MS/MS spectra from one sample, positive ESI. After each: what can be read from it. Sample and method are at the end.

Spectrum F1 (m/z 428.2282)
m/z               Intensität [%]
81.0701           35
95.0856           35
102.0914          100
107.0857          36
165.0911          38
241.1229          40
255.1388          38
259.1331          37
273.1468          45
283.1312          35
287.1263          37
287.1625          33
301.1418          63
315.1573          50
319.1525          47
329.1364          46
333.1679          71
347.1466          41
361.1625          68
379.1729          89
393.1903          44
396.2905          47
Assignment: Ion formula C21H34NO8+; adduct and structure open. A better scan would help confirm this. tR 532 s.

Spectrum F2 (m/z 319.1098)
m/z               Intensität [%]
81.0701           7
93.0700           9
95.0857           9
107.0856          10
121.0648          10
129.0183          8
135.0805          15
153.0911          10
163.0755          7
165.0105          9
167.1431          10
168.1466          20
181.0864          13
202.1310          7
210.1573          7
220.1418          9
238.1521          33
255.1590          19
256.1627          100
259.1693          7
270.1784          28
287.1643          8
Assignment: By mass alone: 153.0911 C9H13O2+, 135.0805 C9H11O+, 121.0648 C8H9O+, 107.0856 C8H11+, 95.0857 C7H11+, 93.0700 C7H9+, 81.0701 C6H9+. Formula: undetermined. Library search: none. tR 598 s.

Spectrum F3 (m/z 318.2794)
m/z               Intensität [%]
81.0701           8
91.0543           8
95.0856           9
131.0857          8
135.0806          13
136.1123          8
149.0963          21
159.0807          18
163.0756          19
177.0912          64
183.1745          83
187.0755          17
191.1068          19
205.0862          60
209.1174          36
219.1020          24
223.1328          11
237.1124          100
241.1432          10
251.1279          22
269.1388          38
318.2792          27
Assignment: Best ion formula, uncertain: C21H36NO+. Much of the strong signal is not assigned to this ion. tR 544 s.

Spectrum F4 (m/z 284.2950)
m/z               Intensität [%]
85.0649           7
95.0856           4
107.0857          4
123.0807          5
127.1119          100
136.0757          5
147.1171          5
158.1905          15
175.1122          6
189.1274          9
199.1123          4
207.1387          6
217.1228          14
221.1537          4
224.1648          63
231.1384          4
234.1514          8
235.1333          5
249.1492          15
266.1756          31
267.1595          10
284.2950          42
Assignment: Ion C18H38NO+, likely [M+H]+ of C18H37NO; structure open. tR 517 s.

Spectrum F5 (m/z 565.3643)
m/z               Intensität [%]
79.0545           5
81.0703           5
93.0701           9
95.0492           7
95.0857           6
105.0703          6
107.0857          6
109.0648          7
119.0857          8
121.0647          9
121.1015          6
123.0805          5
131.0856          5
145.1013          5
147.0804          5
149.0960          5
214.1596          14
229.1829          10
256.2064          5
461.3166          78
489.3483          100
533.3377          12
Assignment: Neutral losses: CH4O to 533.3377. Formula candidates: C34H49N2O5+ (100% of fragment height). If C34H49N2O5+: fragments: 533.3377 C33H45N2O4+, 489.3483 C32H45N2O2+, 461.3166 C30H41N2O2+, 256.2064 C18H26N+, 214.1596 C15H20N+, 149.0960 C10H13O+, 147.0804 C10H11O+, 145.1013 C11H13+, 131.0856 C10H11+, 123.0805 C8H11O+, 121.1015 C9H13+, 121.0647 C8H9O+, 119.0857 C9H11+, 109.0648 C7H9O+, 107.0857 C8H11+, 105.0703 C8H9+, 95.0857 C7H11+, 95.0492 C6H7O+, 93.0701 C7H9+, 81.0703 C6H9+, 79.0545 C6H7+. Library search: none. tR 535 s.

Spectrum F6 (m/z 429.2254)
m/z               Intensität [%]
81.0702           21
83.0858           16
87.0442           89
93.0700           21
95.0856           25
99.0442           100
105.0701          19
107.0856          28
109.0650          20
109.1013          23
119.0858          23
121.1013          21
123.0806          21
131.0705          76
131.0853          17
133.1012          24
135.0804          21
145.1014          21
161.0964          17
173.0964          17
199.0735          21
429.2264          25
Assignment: By mass alone: 145.1014 C11H13+, 135.0804 C9H11O+, 133.1012 C10H13+, 131.0853 C10H11+, 131.0705 C6H11O3+, 123.0806 C8H11O+, 121.1013 C9H13+, 119.0858 C9H11+, 109.1013 C8H13+, 109.0650 C7H9O+, 107.0856 C8H11+, 105.0701 C8H9+, 99.0442 C5H7O2+, 95.0856 C7H11+, 93.0700 C7H9+, 87.0442 C4H7O2+, 83.0858 C6H11+, 81.0702 C6H9+. Formula candidates: C23H34NaO6+ (100% of fragment height). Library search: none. tR 585 s.

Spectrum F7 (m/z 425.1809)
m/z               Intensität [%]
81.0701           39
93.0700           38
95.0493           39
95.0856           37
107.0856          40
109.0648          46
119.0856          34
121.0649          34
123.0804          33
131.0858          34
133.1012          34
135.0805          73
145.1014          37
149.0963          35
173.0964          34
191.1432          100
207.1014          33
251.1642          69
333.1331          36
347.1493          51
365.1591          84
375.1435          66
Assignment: Ion C21H29O9+, likely [M+H]+ of C21H28O9; structure open. (p = 0.83). tR 522 s.
Assigned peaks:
- 375.1435 C20H23O7+ loss of CH6O2
- 365.1591 C19H25O7+ loss of C2H4O2
- 347.1493 C19H23O6+ loss of C2H6O3
- 333.1331 C18H21O6+ loss of C3H8O3
- 251.1642 C15H23O3+
- 207.1014 C12H15O3+
- 191.1432 C13H19O+
- 173.0964 C12H13O+
- 149.0963 C10H13O+
- 145.1014 C11H13+
- 135.0805 C9H11O+
- 133.1012 C10H13+
- 131.0858 C10H11+
- 123.0804 C8H11O+
- 121.0649 C8H9O+
- 119.0856 C9H11+
- 109.0648 C7H9O+
- 107.0856 C8H11+
- 95.0856 C7H11+
- 95.0493 C6H7O+
- 93.0700 C7H9+
- 81.0701 C6H9+

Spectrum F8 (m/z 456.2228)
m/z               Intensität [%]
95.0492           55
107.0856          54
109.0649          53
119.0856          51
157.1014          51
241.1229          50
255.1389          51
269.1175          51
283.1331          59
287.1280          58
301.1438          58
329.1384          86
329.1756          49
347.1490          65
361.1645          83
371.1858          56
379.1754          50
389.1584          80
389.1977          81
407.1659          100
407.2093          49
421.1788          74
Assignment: Ion C22H34NO9+, likely [M+NH4]+ of C22H30O9; structure open. (p = 0.94). tR 515 s.
Assigned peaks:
- 379.1754 C20H27O7+ loss of C2H7NO2
- 361.1645 C20H25O6+ loss of C2H9NO3
- 347.1490 C19H23O6+
- 329.1756 C20H25O4+
- 329.1384 C19H21O5+
- 241.1229 C16H17O2+
- 157.1014 C12H13+
- 119.0856 C9H11+
- 109.0649 C7H9O+
- 107.0856 C8H11+
- 95.0492 C6H7O+

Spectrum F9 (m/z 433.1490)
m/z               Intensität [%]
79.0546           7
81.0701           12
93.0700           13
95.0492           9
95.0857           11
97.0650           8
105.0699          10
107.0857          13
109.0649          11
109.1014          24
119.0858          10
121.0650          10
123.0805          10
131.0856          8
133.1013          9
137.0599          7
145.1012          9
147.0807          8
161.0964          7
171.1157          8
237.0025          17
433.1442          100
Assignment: Formula candidates: C22H30BrN2O2+ (96% of fragment height). If right, neutral C22H29BrN2O2, [M+H]+. If C22H30BrN2O2+: assigned ions: 237.0025 C10H10BrN2+, 161.0964 C11H13O+, 147.0807 C10H11O+, 145.1012 C11H13+, 137.0599 C8H9O2+, 133.1013 C10H13+, 131.0856 C10H11+, 123.0805 C8H11O+, 121.0650 C8H9O+, 119.0858 C9H11+, 109.1014 C8H13+, 109.0649 C7H9O+, 107.0857 C8H11+, 105.0699 C8H9+, 97.0650 C6H9O+, 95.0857 C7H11+, 95.0492 C6H7O+, 93.0700 C7H9+, 81.0701 C6H9+, 79.0546 C6H7+. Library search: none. tR 520 s.

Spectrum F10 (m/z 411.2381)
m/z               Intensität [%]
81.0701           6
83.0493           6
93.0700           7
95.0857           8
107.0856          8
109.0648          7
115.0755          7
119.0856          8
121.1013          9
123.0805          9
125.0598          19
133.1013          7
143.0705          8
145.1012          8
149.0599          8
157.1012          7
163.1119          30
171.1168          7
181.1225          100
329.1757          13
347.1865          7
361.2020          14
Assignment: Ion C22H35O7+, likely [M+H]+ of C22H34O7; structure open. (p = 0.88). tR 563 s.
Assigned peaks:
- 361.2020 C21H29O5+ loss of CH6O2
- 347.1865 C20H27O5+ loss of C2H8O2
- 329.1757 C20H25O4+ loss of C2H10O3
- 181.1225 C11H17O2+
- 171.1168 C13H15+
- 163.1119 C11H15O+
- 157.1012 C12H13+
- 149.0599 C9H9O2+
- 145.1012 C11H13+
- 143.0705 C7H11O3+
- 133.1013 C10H13+
- 125.0598 C7H9O2+
- 123.0805 C8H11O+
- 121.1013 C9H13+
- 119.0856 C9H11+
- 115.0755 C6H11O2+
- 109.0648 C7H9O+
- 107.0856 C8H11+
- 95.0857 C7H11+
- 93.0700 C7H9+
- 83.0493 C5H7O+
- 81.0701 C6H9+

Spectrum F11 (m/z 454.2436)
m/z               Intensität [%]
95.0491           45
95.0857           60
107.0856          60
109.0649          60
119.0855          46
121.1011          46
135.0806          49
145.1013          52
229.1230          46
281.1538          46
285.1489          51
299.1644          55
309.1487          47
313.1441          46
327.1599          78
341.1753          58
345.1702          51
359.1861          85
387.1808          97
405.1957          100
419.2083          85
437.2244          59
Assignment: Ion C23H36NO8+, likely [M+NH4]+ of C23H32O8; structure open. (p = 0.98). tR 532 s.
Assigned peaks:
- 387.1808 C22H27O6+ loss of CH9NO2
- 359.1861 C21H27O5+ loss of C2H9NO3
- 345.1702 C20H25O5+
- 341.1753 C21H25O4+
- 327.1599 C20H23O4+
- 309.1487 C20H21O3+
- 229.1230 C15H17O2+
- 145.1013 C11H13+
- 135.0806 C9H11O+
- 121.1011 C9H13+
- 119.0855 C9H11+
- 109.0649 C7H9O+
- 107.0856 C8H11+
- 95.0857 C7H11+
- 95.0491 C6H7O+

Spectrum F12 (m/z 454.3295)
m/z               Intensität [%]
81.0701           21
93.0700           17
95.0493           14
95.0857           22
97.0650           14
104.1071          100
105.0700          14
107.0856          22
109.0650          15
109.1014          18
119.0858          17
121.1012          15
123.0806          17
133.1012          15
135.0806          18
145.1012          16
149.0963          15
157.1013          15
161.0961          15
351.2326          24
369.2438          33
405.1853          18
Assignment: Best ion formula, uncertain: C22H49NO6P+. The call may need more than this one scan. (p = 0.69). tR 595 s.
Assigned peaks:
- 161.0961 C11H13O+
- 157.1013 C12H13+
- 149.0963 C10H13O+
- 145.1012 C11H13+
- 135.0806 C9H11O+
- 133.1012 C10H13+
- 123.0806 C8H11O+
- 121.1012 C9H13+
- 119.0858 C9H11+
- 109.1014 C8H13+
- 109.0650 C7H9O+
- 107.0856 C8H11+
- 105.0700 C8H9+
- 104.1071 C5H14NO+
- 97.0650 C6H9O+
- 95.0857 C7H11+
- 95.0493 C6H7O+
- 93.0700 C7H9+
- 81.0701 C6H9+

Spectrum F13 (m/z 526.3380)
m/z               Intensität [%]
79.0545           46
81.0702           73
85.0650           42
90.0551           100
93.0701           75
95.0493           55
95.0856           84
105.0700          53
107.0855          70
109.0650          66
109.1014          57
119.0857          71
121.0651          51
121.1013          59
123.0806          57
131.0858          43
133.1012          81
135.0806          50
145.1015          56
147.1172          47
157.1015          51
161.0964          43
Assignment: Best ion formula, uncertain: C28H48NO8+. (p = 0.76). tR 588 s.
Assigned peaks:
- 161.0964 C11H13O+
- 157.1015 C12H13+
- 147.1172 C11H15+
- 145.1015 C11H13+
- 135.0806 C9H11O+
- 133.1012 C10H13+
- 131.0858 C10H11+
- 123.0806 C8H11O+
- 121.1013 C9H13+
- 121.0651 C8H9O+
- 119.0857 C9H11+
- 109.1014 C8H13+
- 109.0650 C7H9O+
- 107.0855 C8H11+
- 105.0700 C8H9+
- 95.0856 C7H11+
- 95.0493 C6H7O+
- 93.0701 C7H9+
- 90.0551 C3H8NO2+
- 85.0650 C5H9O+
- 81.0702 C6H9+
- 79.0545 C6H7+

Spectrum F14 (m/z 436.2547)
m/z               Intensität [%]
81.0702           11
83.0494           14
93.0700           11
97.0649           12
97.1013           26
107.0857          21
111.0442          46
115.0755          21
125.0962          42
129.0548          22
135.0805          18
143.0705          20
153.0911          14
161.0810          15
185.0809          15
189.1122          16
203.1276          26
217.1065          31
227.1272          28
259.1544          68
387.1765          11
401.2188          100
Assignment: Ion C20H38NO9+, likely [M+NH4]+ of C20H34O9; structure open. (p = 1.00). tR 564 s.
Assigned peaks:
- 259.1544 C13H23O5+
- 227.1272 C12H19O4+
- 217.1065 C10H17O5+
- 203.1276 C10H19O4+
- 189.1122 C9H17O4+
- 185.0809 C9H13O4+
- 161.0810 C7H13O4+
- 153.0911 C9H13O2+
- 143.0705 C7H11O3+
- 135.0805 C9H11O+
- 129.0548 C6H9O3+
- 125.0962 C8H13O+
- 115.0755 C6H11O2+
- 111.0442 C6H7O2+
- 107.0857 C8H11+
- 97.1013 C7H13+
- 97.0649 C6H9O+
- 93.0700 C7H9+
- 83.0494 C5H7O+
- 81.0702 C6H9+

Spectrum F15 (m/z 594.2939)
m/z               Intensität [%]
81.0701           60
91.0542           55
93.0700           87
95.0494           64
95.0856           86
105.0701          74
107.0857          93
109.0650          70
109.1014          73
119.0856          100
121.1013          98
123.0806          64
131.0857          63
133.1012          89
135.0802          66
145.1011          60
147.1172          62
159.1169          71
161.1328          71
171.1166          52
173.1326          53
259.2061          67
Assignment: Best ion formula, uncertain: C27H48NO11S+. (p = 0.56). tR 599 s.
Assigned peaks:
- 259.2061 C18H27O+
- 173.1326 C13H17+
- 171.1166 C13H15+
- 161.1328 C12H17+
- 159.1169 C12H15+
- 147.1172 C11H15+
- 145.1011 C11H13+
- 135.0802 C9H11O+
- 133.1012 C10H13+
- 131.0857 C10H11+
- 123.0806 C8H11O+
- 121.1013 C9H13+
- 119.0856 C9H11+
- 109.1014 C8H13+
- 109.0650 C7H9O+
- 107.0857 C8H11+
- 105.0701 C8H9+
- 95.0856 C7H11+
- 95.0494 C6H7O+
- 93.0700 C7H9+
- 91.0542 C7H7+
- 81.0701 C6H9+

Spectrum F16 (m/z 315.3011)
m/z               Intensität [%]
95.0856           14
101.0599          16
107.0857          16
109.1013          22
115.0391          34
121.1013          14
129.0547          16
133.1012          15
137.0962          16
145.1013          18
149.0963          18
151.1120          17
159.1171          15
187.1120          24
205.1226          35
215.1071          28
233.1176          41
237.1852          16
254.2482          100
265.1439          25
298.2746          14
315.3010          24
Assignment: Neutral losses: NH3 to 298.2746. By mass alone: 115.0391 C5H7O3+, 109.1013 C8H13+, 107.0857 C8H11+, 101.0599 C5H9O2+, 95.0856 C7H11+. Formula: undetermined. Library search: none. tR 560 s.

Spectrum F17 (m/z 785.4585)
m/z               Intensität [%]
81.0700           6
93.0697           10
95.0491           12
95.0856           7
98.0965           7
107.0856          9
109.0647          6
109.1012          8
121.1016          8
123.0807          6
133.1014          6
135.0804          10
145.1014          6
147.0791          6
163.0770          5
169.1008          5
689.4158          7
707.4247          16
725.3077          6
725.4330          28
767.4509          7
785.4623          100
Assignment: By mass alone: 145.1014 C11H13+, 135.0804 C9H11O+, 133.1014 C10H13+, 123.0807 C8H11O+, 121.1016 C9H13+, 109.1012 C8H13+, 109.0647 C7H9O+, 107.0856 C8H11+, 98.0965 C6H12N+, 95.0856 C7H11+, 95.0491 C6H7O+, 93.0697 C7H9+, 81.0700 C6H9+. Formula: undetermined. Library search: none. tR 529 s.

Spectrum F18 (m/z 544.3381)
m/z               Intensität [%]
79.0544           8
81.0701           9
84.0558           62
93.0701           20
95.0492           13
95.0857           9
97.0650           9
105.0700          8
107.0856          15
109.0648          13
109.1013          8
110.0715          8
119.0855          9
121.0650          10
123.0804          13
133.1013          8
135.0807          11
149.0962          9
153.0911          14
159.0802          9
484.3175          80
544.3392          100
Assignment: Ion C30H46N3O6+, likely [M+H]+ of C30H45N3O6; structure open. (p = 0.78). tR 538 s.
Assigned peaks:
- 544.3392 C30H46N3O6+ precursor
- 484.3175 C28H42N3O4+ loss of C2H4O2
- 159.0802 C11H11O+
- 153.0911 C9H13O2+
- 149.0962 C10H13O+
- 135.0807 C9H11O+
- 133.1013 C10H13+
- 123.0804 C8H11O+
- 121.0650 C8H9O+
- 119.0855 C9H11+
- 110.0715 C5H8N3+
- 109.1013 C8H13+
- 109.0648 C7H9O+
- 107.0856 C8H11+
- 105.0700 C8H9+
- 97.0650 C6H9O+
- 95.0857 C7H11+
- 95.0492 C6H7O+
- 93.0701 C7H9+
- 84.0558 C3H6N3+
- 81.0701 C6H9+
- 79.0544 C6H7+

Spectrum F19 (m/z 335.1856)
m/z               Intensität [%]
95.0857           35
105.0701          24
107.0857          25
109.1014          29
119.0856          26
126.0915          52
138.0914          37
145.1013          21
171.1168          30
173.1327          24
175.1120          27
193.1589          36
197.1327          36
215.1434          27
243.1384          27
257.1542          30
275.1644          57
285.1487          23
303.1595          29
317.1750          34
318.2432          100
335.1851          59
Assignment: Best ion formula, uncertain: C19H27O5+. (p = 0.79). tR 578 s.
Assigned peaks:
- 335.1851 C19H27O5+ precursor
- 317.1750 C19H25O4+ loss of H2O
- 303.1595 C18H23O4+ loss of CH4O
- 285.1487 C18H21O3+ loss of CH6O2
- 275.1644 C17H23O3+ loss of C2H4O2
- 257.1542 C17H21O2+ loss of C2H6O3
- 243.1384 C16H19O2+ loss of C3H8O3
- 215.1434 C15H19O+
- 197.1327 C15H17+
- 193.1589 C13H21O+
- 175.1120 C12H15O+
- 173.1327 C13H17+
- 171.1168 C13H15+
- 145.1013 C11H13+
- 119.0856 C9H11+
- 109.1014 C8H13+
- 107.0857 C8H11+
- 105.0701 C8H9+
- 95.0857 C7H11+

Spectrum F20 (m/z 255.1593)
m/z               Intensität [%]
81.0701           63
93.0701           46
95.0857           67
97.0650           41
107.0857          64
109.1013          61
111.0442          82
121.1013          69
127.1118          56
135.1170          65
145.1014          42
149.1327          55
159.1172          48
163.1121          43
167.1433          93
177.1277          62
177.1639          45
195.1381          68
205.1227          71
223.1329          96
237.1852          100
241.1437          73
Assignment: Ion formula C14H23O4+; adduct and structure open. Possibly formed in the source. (p = 0.99). tR 587 s.
Assigned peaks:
- 241.1437 C13H21O4+ loss of CH2
- 223.1329 C13H19O3+ loss of CH4O
- 205.1227 C13H17O2+ loss of CH6O2
- 195.1381 C12H19O2+ loss of C2H4O2
- 177.1639 C13H21+ loss of CH2O4
- 177.1277 C12H17O+ loss of C2H6O3
- 167.1433 C11H19O+ loss of C3H4O3
- 163.1121 C11H15O+ loss of C3H8O3
- 159.1172 C12H15+ loss of C2H8O4
- 149.1327 C11H17+
- 145.1014 C11H13+
- 135.1170 C10H15+
- 127.1118 C8H15O+
- 121.1013 C9H13+
- 111.0442 C6H7O2+
- 109.1013 C8H13+
- 107.0857 C8H11+
- 97.0650 C6H9O+
- 95.0857 C7H11+
- 93.0701 C7H9+
- 81.0701 C6H9+

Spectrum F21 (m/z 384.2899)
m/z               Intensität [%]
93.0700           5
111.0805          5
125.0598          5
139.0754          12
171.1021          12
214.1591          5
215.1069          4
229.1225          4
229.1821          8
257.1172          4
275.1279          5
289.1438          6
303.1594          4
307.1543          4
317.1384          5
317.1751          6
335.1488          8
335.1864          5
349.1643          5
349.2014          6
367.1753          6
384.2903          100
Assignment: Best ion formula, uncertain: C25H38NO2+. (p = 0.80). tR 531 s.
Assigned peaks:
- 384.2903 C25H38NO2+ precursor
- 229.1821 C16H23N+•
- 229.1225 C15H17O2+
- 215.1069 C14H15O2+
- 214.1591 C15H20N+
- 139.0754 C8H11O2+
- 125.0598 C7H9O2+
- 111.0805 C7H11O+
- 93.0700 C7H9+

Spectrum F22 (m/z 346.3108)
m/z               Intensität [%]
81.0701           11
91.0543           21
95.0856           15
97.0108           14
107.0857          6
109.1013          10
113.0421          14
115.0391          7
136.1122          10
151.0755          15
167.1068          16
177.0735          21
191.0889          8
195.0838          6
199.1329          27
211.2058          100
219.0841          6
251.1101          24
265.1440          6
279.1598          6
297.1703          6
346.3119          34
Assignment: Best ion formula, uncertain: C23H40NO+. (p = 0.72). tR 585 s.
Assigned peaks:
- 346.3119 C23H40NO+ precursor
- 211.2058 C14H27O+
- 136.1122 C9H14N+
- 109.1013 C8H13+
- 107.0857 C8H11+
- 95.0856 C7H11+
- 91.0543 C7H7+
- 81.0701 C6H9+

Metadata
MS platform: Q Exactive
Study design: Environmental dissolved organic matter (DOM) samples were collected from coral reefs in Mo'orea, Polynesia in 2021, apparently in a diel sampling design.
Run type: standard
Material: DOM standard
Data set: Moorea2021 Diel PearlJam Recharge
Tags: Coral reefs, DOM
